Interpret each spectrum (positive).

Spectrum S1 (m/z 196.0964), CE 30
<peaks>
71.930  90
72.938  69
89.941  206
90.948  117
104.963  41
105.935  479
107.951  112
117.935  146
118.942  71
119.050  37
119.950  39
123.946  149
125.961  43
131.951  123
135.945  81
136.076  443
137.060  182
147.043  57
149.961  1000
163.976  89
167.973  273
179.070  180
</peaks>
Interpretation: Ion formula probably C10H14NO3+. Much of the strong signal is not assigned to this ion. Observed at 263 s.

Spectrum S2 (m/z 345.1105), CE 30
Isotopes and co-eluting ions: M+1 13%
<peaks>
89.061  18
93.038  15
111.011  15
120.081  36
146.097  389 <C10H12N+ loss of C4H9NO6S>
147.101  22
192.102  641 <C11H14NO2+ loss of C3H7NO4S>
193.106  41
228.069  88
299.105  1000
300.108  90
345.108  29
</peaks>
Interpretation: C14H21N2O6S+; most likely C14H20N2O6S as [M+H]+. No structure assigned. Likely class: Carboxylic acids and derivatives. Observed at 261 s.
Ranked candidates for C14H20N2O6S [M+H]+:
  CC(NC(Cc1ccccc1)C(=O)NCCS(=O)(=O)O)C(=O)O (in silico) (0.10)
  CC(NC(Cc1ccccc1)C(=O)O)C(=O)NCCS(=O)(=O)O (in silico) (0.09)
  none of these (0.81)

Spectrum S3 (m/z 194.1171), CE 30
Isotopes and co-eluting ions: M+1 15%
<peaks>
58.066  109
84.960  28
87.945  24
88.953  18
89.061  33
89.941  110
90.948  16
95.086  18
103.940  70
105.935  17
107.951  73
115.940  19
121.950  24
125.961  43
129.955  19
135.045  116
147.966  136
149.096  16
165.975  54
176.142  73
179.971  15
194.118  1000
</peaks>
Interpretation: Ion formula probably C11H16NO2+. Observed at 263 s.

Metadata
Sample origin: Homo sapiens
MS platform: Agilent 6545 QTOF
Extract: 80% methanol
Genotype: control (empty vector)
Material: breast cancer cells
Strain: MDA-MB-231
Run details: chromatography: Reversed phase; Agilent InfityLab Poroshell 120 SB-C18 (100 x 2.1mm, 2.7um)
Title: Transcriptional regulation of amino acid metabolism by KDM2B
